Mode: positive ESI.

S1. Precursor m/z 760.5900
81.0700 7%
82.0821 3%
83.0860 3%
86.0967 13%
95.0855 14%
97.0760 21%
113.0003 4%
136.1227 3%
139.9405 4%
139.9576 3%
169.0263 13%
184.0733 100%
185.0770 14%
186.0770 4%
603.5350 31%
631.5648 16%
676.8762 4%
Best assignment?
Small ions: 97.0760 C5H9N2+, 95.0855 C7H11+, 86.0967 C5H12N+, 81.0700 C6H9+. Retention 456 s.

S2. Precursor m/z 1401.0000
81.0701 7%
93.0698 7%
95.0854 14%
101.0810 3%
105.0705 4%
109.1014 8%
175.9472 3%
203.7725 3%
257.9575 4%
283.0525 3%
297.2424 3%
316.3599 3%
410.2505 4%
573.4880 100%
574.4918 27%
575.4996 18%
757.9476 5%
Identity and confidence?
Small ions: 109.1014 C8H13+, 95.0854 C7H11+, 93.0698 C7H9+, 81.0701 C6H9+. Retention 342 s.

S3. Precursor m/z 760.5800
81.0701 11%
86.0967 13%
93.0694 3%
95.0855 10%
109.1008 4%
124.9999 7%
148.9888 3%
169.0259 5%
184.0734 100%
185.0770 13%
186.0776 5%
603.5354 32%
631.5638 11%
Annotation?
Small ions: 95.0855 C7H11+, 86.0967 C5H12N+, 81.0701 C6H9+. Retention 397 s.

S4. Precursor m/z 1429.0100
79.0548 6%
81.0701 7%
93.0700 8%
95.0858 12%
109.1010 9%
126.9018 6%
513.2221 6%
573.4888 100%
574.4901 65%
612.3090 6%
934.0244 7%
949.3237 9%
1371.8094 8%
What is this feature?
Small ions: 109.1010 C8H13+, 95.0858 C7H11+, 93.0700 C7H9+, 81.0701 C6H9+. Retention 342 s.

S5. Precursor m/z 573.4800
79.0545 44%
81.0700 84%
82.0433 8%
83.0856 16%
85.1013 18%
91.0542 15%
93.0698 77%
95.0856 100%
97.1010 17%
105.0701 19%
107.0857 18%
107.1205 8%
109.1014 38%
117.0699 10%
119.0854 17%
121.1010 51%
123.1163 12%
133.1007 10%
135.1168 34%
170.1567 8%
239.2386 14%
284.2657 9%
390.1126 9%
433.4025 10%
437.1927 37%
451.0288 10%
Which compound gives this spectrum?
Formula candidates: C37H66O2P+ (78% of fragment height). Small ions: 135.1168 C10H15+, 121.1010 C9H13+, 119.0854 C9H11+, 117.0699 C9H9+, 109.1014 C8H13+, 107.0857 C8H11+, 105.0701 C8H9+, 97.1010 C7H13+, 95.0856 C7H11+, 93.0698 C7H9+, 91.0542 C7H7+, 85.1013 C6H13+, 83.0856 C6H11+, 81.0700 C6H9+, 79.0545 C6H7+. Retention 289 s.

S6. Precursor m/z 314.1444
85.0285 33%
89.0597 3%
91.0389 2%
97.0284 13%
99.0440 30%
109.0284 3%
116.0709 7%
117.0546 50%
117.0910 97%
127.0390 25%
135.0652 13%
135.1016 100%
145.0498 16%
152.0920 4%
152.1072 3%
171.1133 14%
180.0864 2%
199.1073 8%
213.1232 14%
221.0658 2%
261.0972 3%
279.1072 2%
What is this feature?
Ion C11H24NO9+, likely [M+NH4]+ of C11H20O9; structure open. This scan alone may not settle the call. Estimated probability 0.87. Retention 33 s.
Peak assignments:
  m/z 85.0285 C4H5O2+
  m/z 97.0284 C5H5O2+
  m/z 99.0440 C5H7O2+
  m/z 117.0546 C5H9O3+
  m/z 117.0910 C6H13O2+
  m/z 127.0390 C6H7O3+
  m/z 135.0652 C5H11O4+
  m/z 135.1016 C6H15O3+
  m/z 145.0498 C6H9O4+
  m/z 152.0920 C5H14NO4+

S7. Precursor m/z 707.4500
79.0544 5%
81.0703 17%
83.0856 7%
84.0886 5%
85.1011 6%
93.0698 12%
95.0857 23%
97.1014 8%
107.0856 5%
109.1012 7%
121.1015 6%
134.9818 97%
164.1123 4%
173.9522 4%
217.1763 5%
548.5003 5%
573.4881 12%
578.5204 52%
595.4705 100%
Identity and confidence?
Small ions: 121.1015 C9H13+, 109.1012 C8H13+, 107.0856 C8H11+, 97.1014 C7H13+, 95.0857 C7H11+, 93.0698 C7H9+, 85.1011 C6H13+, 83.0856 C6H11+, 81.0703 C6H9+. Retention 306 s.

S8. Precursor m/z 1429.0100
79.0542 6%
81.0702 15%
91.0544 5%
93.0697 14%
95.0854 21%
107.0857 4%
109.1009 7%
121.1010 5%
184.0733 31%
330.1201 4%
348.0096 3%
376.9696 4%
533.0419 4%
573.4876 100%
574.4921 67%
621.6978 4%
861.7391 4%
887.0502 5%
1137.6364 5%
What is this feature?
Small ions: 121.1010 C9H13+, 109.1009 C8H13+, 95.0854 C7H11+, 93.0697 C7H9+, 91.0544 C7H7+, 81.0702 C6H9+, 79.0542 C6H7+. Retention 463 s.

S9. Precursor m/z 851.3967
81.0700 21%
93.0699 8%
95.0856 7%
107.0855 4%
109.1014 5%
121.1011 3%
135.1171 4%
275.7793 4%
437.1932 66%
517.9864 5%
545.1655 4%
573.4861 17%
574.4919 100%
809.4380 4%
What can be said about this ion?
Small ions: 95.0856 C7H11+, 93.0699 C7H9+, 81.0700 C6H9+. Retention 291 s.

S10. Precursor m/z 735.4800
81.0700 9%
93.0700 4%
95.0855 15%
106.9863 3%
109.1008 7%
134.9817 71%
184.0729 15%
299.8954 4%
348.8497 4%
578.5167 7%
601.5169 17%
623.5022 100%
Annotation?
Small ions: 109.1008 C8H13+, 95.0855 C7H11+, 81.0700 C6H9+. Retention 417 s.

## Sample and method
Source: Cucumis melo
Mass spectrometer: Q Exactive
Preparation in this study: Melon root extracts analysed by LC-MS/MS on a Q Exactive; root sections start, middle and end sampled 5 days after bacterization.
Sample: time: 5 days; material: root, end section; treatment: Bacillus velezensis FZB42
Data set: bacterized roots
Keywords: Bacterized melon roots
Accession: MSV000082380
